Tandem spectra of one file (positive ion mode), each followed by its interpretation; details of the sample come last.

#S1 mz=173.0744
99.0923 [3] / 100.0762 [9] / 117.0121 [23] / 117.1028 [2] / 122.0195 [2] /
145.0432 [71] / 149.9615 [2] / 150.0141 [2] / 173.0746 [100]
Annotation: Likely formula C7H12N2OS ([M+H]+, ion C7H13N2OS+). (p = 0.89). Elutes at 88 s.
Structure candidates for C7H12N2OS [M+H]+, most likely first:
  3-ethyl-2-ethylimino-1,3-thiazolidin-4-one, CCN=C1SCC(=O)N1CC 13%
  1,3-diethyl-2-sulfanylideneimidazolidin-4-one, CCN1CC(=O)N(CC)C1=S 9%
  something else 78%
Peaks:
  99.0923 C5H11N2+ loss of C2H2OS
  100.0762 C5H10NO+ loss of C2H3NS
  117.0121 C3H5N2OS+ loss of C4H8
  145.0432 C5H9N2OS+ loss of C2H4
  173.0746 precursor

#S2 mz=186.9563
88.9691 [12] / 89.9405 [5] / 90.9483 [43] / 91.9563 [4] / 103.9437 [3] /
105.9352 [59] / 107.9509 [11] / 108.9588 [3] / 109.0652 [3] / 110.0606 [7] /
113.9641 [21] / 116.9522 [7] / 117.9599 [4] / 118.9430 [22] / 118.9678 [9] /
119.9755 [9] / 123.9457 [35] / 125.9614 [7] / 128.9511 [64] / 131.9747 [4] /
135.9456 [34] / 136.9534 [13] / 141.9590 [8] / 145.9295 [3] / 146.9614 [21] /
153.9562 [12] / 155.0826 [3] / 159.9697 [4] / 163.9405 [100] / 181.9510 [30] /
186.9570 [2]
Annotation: Reads as inorganic or metal-containing ion. (p = 0.80). Elutes at 54 s.

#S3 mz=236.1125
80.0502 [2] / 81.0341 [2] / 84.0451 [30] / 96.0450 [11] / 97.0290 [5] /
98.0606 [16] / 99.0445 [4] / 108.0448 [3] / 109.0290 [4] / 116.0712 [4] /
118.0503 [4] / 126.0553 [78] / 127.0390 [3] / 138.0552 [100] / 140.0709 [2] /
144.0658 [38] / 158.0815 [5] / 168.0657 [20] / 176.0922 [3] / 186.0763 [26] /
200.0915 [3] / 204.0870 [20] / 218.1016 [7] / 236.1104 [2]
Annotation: [M+H]+ of C9H17NO6; probably Methyl 2-acetamido-2-deoxy-glucopyranoside, COC1OC(CO)C(O)C(O)C1NC(C)=O or a near isomer. Likely class: Organooxygen compounds. (p = 0.78). Elutes at 47 s.
Peaks:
  84.0451 C4H6NO+
  96.0450 C5H6NO+
  97.0290 C5H5O2+
  98.0606 C5H8NO+
  118.0503 C4H8NO3+
  126.0553 C6H8NO2+
  138.0552 C7H8NO2+ loss of C2H10O4
  144.0658 C6H10NO3+ loss of C3H8O3
  158.0815 C7H12NO3+ loss of C2H6O3
  168.0657 C8H10NO3+ loss of CH8O3
  186.0763 C8H12NO4+ loss of CH6O2
  204.0870 C8H14NO5+ loss of CH4O

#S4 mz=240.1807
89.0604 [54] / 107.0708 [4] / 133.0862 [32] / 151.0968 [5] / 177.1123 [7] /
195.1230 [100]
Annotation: Likely 3,6,9,12-Tetraoxatetradecan-1-ol, CCOCCOCCOCCOCCO (C10H22O5, [M+NH4]+). Likely class: Organooxygen compounds. (p = 0.73). Elutes at 80 s.
Structure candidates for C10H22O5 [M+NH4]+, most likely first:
  3,6,9,12-Tetraoxatetradecan-1-ol, CCOCCOCCOCCOCCO 73%
  something else 27%
Peaks:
  89.0604 C4H9O2+
  107.0708 C4H11O3+ from *OCCOCCO
  151.0968 C6H15O4+ from *OCCOCCOCCO
  177.1123 C8H17O4+ loss of C2H9NO
  195.1230 C8H19O5+ loss of C2H7N

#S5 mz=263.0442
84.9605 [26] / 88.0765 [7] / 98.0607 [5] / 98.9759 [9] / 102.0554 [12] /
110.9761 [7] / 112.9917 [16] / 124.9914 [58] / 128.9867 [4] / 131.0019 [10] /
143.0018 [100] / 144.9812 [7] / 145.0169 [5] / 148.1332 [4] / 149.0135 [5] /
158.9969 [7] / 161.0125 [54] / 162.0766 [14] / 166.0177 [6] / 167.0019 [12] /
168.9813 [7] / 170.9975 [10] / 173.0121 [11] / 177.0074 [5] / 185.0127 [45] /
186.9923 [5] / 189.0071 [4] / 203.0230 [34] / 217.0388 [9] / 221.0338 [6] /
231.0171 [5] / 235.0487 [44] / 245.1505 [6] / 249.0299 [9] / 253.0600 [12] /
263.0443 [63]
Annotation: Reads as calcium adduct ion (CaC8H15O7+). (p = 0.76). Elutes at 50 s.

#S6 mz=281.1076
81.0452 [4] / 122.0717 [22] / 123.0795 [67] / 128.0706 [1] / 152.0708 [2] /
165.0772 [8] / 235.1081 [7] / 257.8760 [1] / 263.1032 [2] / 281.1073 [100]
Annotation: Tentatively Cc1ncc(Cn2c(C)c(CCO)sc2=O)c(N)n1 (C12H16N4O2S, [M+H]+). (p = 0.65). Elutes at 64 s.
Structure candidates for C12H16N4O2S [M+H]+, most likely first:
  Cc1ncc(Cn2c(C)c(CCO)sc2=O)c(N)n1 65%
  something else 35%
Peaks:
  81.0452 C4H5N2+
  122.0717 C6H8N3+
  123.0795 C6H9N3+•
  165.0772 C7H9N4O+
  281.1073 precursor

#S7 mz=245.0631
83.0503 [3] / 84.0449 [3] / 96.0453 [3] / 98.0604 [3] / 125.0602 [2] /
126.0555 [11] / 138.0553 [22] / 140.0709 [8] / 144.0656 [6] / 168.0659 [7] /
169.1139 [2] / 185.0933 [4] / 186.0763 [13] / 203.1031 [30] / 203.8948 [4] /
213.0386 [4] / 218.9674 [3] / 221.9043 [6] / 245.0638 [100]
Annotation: Ion formula probably C8H14NaO7+. This ion alone may not settle the call. Elutes at 51 s.

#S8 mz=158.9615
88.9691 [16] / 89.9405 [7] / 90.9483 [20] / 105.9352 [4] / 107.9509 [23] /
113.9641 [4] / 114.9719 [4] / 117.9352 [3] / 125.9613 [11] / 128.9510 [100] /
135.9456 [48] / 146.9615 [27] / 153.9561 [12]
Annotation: Reads as inorganic or metal-containing ion. (p = 0.80). Elutes at 58 s.

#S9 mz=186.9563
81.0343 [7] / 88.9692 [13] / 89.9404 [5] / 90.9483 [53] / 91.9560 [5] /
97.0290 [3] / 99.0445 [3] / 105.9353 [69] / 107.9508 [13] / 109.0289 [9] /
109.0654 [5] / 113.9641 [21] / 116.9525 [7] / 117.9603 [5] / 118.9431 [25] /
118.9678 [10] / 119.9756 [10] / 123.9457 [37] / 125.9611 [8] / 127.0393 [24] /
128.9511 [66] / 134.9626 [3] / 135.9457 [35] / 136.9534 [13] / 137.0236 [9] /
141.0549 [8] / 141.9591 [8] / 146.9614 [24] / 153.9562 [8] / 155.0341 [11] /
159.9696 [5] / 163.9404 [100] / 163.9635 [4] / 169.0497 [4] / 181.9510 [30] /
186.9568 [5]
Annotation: Reads as inorganic or metal-containing ion. (p = 0.80). Elutes at 95 s.

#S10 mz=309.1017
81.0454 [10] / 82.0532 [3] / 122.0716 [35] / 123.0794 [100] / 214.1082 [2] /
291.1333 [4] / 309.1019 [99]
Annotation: Ion formula probably C13H17N4O3S+. (p = 0.66). Elutes at 145 s.
Structure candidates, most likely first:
  cycotiamine, CC(=C1CCOC(=O)S1)N(C=O)Cc1cnc(C)nc1N as [M+H]+ 30%
  Cc1ncc(C[n+]2csc(CCOC(=O)O)c2C)c(N)n1 as [M]+ (in silico) 6%
  something else 64%
Peaks:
  81.0454 C4H5N2+
  122.0716 C6H8N3+
  123.0794 C6H9N3+•
  309.1019 precursor

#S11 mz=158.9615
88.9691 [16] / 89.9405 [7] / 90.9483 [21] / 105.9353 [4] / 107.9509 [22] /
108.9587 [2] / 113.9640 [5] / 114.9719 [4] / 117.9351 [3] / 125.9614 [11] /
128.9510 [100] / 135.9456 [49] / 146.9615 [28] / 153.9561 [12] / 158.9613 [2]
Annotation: Reads as inorganic or metal-containing ion. (p = 0.80). Elutes at 125 s.

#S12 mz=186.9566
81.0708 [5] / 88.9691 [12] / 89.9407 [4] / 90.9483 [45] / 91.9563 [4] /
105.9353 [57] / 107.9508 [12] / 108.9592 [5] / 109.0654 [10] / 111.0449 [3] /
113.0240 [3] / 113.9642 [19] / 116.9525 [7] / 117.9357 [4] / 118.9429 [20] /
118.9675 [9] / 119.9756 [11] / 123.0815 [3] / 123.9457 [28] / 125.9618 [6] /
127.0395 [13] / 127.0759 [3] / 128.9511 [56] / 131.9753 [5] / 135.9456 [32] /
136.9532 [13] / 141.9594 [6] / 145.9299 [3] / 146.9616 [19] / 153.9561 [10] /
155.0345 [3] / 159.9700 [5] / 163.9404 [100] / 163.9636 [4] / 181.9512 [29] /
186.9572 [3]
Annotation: Reads as inorganic or metal-containing ion. (p = 0.80). Elutes at 127 s.

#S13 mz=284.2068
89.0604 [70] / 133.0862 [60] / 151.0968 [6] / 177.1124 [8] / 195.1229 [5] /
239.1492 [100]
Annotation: Tentatively 3,6,9,12,15-Pentaoxaheptadecan-1-ol, CCOCCOCCOCCOCCOCCO (C12H26O6, [M+NH4]+). (p = 0.55). Elutes at 138 s.
Structure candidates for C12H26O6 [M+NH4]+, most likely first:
  3,6,9,12,15-Pentaoxaheptadecan-1-ol, CCOCCOCCOCCOCCOCCO 55%
  something else 45%
Peaks:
  89.0604 C4H9O2+
  133.0862 C6H13O3+
  151.0968 C6H15O4+
  195.1229 C8H19O5+ loss of C4H11NO
  239.1492 C10H23O6+ loss of C2H7N

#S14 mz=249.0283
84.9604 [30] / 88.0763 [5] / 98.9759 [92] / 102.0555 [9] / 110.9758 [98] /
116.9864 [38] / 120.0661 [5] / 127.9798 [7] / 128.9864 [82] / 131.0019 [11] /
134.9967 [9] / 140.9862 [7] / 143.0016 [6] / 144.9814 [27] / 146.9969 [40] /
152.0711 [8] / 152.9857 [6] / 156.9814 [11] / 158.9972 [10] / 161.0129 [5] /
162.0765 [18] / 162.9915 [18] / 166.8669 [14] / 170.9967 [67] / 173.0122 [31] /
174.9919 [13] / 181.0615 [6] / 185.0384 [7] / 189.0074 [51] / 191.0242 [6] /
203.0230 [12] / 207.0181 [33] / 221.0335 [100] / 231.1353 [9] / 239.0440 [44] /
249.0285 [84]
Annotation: Reads as calcium adduct ion (CaC7H13O7+). (p = 0.84). Elutes at 47 s.

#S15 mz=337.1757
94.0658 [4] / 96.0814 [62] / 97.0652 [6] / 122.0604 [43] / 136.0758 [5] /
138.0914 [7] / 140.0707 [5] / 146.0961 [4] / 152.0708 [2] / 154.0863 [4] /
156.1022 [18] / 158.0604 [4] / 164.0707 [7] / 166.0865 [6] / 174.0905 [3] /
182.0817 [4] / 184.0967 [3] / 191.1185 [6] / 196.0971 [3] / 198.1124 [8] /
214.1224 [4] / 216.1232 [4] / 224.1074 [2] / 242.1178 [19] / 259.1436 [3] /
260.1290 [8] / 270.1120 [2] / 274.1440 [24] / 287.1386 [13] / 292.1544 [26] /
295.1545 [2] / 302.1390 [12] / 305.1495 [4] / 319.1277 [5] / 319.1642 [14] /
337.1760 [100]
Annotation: Ion formula probably C17H25N2O5+. (p = 0.79). Elutes at 138 s.
Peaks:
  94.0658 C6H8N+
  96.0814 C6H10N+
  97.0652 C6H9O+
  122.0604 C7H8NO+
  136.0758 C8H10NO+
  138.0914 C8H12NO+
  140.0707 C7H10NO2+
  146.0961 C10H12N+
  154.0863 C8H12NO2+
  156.1022 C8H14NO2+
  158.0604 C10H8NO+
  164.0707 C9H10NO2+
  166.0865 C9H12NO2+
  182.0817 C9H12NO3+
  184.0967 C9H14NO3+
  191.1185 C11H15N2O+
  196.0971 C10H14NO3+
  198.1124 C10H16NO3+
  216.1232 C10H18NO4+
  242.1178 C15H16NO2+ loss of C2H9NO3
  260.1290 C15H18NO3+ loss of C2H7NO2
  274.1440 C16H20NO3+ loss of CH5NO2
  292.1544 C16H22NO4+ loss of CH3NO
  302.1390 C17H20NO4+ loss of H2O + NH3
  305.1495 C16H21N2O4+ loss of CH4O
  337.1760 precursor

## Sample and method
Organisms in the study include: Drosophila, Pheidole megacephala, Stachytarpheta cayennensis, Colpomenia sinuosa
MS platform: Q Exactive
Preparation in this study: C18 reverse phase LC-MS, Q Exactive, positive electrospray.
This injection: material: seawater dissolved organic matter; latitude and longitude as deposited: 21.62 N, 158.02 W; extract: methanol (100%); method: C18 reverse phase, positive mode, Q Exactive
Title: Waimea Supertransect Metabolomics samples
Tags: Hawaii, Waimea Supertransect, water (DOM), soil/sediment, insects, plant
